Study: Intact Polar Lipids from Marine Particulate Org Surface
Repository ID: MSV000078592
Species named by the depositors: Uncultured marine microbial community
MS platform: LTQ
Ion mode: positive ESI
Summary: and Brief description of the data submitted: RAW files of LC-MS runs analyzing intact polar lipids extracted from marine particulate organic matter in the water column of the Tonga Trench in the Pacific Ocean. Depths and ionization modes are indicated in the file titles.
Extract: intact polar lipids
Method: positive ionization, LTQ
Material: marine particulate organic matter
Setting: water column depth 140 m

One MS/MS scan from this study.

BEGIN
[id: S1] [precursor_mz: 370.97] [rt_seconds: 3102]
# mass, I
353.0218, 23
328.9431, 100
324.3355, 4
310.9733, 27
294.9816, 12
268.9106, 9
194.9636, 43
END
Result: Reads as inorganic or metal-containing ion. Confidence 0.65.
